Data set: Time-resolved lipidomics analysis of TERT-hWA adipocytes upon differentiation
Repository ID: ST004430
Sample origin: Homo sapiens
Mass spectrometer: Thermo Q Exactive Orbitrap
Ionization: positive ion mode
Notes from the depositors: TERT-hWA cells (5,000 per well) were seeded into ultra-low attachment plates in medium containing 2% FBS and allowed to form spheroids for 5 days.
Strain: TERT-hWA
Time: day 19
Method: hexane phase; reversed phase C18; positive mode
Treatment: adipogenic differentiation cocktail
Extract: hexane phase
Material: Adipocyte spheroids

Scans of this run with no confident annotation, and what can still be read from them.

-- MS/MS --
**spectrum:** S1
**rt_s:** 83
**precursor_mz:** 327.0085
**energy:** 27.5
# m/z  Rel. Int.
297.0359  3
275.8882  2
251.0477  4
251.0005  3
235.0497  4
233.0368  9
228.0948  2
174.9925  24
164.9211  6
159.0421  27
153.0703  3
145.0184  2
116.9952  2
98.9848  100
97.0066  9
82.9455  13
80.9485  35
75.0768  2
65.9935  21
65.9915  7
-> Best ion formula, uncertain: C9H19Cl3O4P+. The spectrum may be mixed.

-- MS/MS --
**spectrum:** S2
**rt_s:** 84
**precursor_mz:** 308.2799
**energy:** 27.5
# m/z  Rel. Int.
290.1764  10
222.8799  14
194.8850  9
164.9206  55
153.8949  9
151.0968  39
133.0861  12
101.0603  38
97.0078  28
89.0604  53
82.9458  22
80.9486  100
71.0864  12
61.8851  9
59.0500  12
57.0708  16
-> Ion C16H38NO4+, likely [M+NH4]+ of C16H34O4; structure open. Some main peaks are unassigned, so the spectrum may be mixed. The spectrum may be mixed.

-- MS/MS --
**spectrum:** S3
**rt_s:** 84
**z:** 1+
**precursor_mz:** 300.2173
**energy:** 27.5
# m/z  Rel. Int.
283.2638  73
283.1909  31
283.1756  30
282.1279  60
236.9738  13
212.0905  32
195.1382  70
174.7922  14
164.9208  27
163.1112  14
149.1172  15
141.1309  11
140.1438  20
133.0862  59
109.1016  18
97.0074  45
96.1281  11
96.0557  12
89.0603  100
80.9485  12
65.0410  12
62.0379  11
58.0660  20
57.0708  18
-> The ion is C16H30NO4+. The spectrum may be mixed.

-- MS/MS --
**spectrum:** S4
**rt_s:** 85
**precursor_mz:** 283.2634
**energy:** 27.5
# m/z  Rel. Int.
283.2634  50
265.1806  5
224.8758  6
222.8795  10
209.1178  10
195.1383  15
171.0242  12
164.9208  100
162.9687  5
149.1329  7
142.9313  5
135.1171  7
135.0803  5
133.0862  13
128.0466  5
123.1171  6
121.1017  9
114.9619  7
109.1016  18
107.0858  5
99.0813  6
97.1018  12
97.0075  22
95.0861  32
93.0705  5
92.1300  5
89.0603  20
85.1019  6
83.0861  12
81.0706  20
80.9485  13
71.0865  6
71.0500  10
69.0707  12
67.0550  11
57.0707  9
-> Ion C18H35O2+, likely [M+H]+ of C18H34O2; structure open. The spectrum may be mixed.

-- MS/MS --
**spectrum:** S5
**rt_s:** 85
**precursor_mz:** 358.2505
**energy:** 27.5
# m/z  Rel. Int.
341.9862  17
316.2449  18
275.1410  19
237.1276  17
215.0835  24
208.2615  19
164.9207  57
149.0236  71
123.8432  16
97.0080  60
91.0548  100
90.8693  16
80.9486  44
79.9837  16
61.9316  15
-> Best ion formula, uncertain: C19H34NO5+. The selected precursor is its M+2 isotope peak. The spectrum may be mixed.

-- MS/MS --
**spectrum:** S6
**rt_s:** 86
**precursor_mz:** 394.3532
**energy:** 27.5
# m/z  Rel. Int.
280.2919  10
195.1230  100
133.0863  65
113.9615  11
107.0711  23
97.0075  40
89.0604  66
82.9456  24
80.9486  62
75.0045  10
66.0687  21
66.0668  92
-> Ion C21H48NO5+, likely [M+NH4]+ of C21H44O5; structure open.

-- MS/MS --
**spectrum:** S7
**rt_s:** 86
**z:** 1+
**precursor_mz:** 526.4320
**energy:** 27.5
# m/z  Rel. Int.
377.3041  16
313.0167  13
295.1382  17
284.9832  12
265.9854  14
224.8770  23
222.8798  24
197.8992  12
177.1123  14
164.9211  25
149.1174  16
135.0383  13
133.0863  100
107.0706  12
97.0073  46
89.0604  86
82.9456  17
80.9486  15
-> The ion is C27H60NO8+. A better scan would help confirm this. Some main peaks are unassigned, so the spectrum may be mixed.

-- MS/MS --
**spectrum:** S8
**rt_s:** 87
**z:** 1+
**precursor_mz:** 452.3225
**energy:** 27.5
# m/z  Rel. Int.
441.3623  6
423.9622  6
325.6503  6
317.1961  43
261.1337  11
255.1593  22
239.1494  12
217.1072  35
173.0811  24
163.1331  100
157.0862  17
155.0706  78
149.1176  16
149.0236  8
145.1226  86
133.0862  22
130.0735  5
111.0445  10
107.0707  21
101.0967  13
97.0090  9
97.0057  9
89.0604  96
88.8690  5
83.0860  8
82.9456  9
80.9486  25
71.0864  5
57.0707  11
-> [M+NH4]+ of C22H42O8, probably Bis[2-(2-butoxyethoxy)ethyl] hexandioate, CCCCOCCOCCOC(=O)CCCCC(=O)OCCOCCOCCCC.
Fragment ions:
  239.1494 = C10H23O6+
  217.1072 = C10H17O5+
  173.0811 = C8H13O4+
  163.1331 = C8H19O3+
  157.0862 = C8H13O3+
  155.0706 = C8H11O3+
  149.1176 = C7H17O3+
  149.0236 = C8H5O3+
  145.1226 = C8H17O2+
  133.0862 = C6H13O3+
  111.0445 = C6H7O2+
  107.0707 = C4H11O3+
  101.0967 = C6H13O+
  89.0604 = C4H9O2+
  83.0860 = C6H11+
  71.0864 = C5H11+
  57.0707 = C4H9+
Ranked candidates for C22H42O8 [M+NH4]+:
  Bis[2-(2-butoxyethoxy)ethyl] hexandioate, CCCCOCCOCCOC(=O)CCCCC(=O)OCCOCCOCCCC: 0.71
  not listed: 0.29

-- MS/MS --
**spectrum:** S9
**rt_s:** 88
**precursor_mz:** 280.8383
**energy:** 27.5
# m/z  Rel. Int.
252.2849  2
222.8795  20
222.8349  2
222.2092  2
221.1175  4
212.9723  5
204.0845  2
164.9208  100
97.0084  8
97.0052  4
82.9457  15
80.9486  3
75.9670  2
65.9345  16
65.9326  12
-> Reads as inorganic or metal-containing ion. The spectrum may be mixed.

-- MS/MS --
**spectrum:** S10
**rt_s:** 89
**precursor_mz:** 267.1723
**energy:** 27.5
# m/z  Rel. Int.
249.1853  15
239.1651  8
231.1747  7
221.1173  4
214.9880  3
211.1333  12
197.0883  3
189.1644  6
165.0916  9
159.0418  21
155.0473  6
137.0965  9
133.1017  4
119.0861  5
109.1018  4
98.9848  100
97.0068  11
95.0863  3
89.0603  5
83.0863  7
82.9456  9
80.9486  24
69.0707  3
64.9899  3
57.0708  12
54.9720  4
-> [M+H]+ of C12H27O4P; best candidate, uncertain: Tributyl phosphate, CCCCOP(=O)(OCCCC)OCCCC. Likely class: Organic phosphoric acids and derivatives. A better scan would help confirm this. The spectrum may be mixed.
Fragment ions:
  155.0473 = C4H12O4P+
  137.0965 = C9H13O+
  119.0861 = C9H11+
  109.1018 = C8H13+
  98.9848 = H4O4P+
  83.0863 = C6H11+
  57.0708 = C4H9+
Ranked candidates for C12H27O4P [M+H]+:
  Tributyl phosphate, CCCCOP(=O)(OCCCC)OCCCC: 0.67
  Triisobutyl phosphate, CC(C)COP(=O)(OCC(C)C)OCC(C)C: 0.04
  not listed: 0.29

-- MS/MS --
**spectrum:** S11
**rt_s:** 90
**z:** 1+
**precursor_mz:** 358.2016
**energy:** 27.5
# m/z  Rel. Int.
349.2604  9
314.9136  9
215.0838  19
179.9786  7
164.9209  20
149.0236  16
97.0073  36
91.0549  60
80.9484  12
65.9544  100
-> Best ion formula, uncertain: C21H28NO4+. A better scan would help confirm this. Some main peaks are unassigned, so the spectrum may be mixed.

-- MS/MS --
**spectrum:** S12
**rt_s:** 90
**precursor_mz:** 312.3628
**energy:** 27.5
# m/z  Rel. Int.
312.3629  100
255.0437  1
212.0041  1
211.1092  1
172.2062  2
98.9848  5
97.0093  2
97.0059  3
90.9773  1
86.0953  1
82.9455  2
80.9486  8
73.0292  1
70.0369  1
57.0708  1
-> Fragments with one fitting formula: 172.2062 C11H26N+, 73.0292 C3H5O2+.

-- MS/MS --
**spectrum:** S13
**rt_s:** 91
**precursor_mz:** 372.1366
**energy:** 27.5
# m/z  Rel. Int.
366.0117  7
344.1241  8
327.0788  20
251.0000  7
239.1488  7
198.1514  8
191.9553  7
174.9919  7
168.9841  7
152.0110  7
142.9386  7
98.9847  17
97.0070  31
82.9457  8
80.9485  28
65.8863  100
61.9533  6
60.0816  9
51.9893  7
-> Fragments with one fitting formula: 60.0816 C3H10N+. The spectrum may be mixed.

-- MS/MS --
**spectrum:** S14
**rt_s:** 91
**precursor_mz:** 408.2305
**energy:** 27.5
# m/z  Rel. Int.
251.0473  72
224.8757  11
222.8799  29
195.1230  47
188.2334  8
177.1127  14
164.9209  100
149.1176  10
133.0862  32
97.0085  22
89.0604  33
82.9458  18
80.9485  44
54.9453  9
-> Fragments with one fitting formula: 149.1176 C7H17O3+, 133.0862 C6H13O3+, 89.0604 C4H9O2+. Commonly read as 133.0862 (polyethylene glycol unit), 89.0604 (polyethylene glycol unit), though other structures fit. The spectrum may be mixed.

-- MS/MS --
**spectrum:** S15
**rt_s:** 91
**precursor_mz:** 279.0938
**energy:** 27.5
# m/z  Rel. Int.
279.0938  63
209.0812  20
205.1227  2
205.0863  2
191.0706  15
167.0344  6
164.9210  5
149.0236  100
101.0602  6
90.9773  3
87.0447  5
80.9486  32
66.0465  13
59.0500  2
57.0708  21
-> Best ion formula, uncertain: C18H16OP+. Some main peaks are unassigned, so the spectrum may be mixed. The spectrum may be mixed.

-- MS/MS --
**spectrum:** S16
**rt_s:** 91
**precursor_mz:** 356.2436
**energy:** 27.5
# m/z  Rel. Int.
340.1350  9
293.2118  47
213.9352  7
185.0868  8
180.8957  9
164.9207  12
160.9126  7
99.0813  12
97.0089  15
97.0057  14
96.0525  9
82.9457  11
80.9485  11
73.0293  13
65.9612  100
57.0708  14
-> Best ion formula, uncertain: C19H34NO5+. Some main peaks are unassigned, so the spectrum may be mixed.
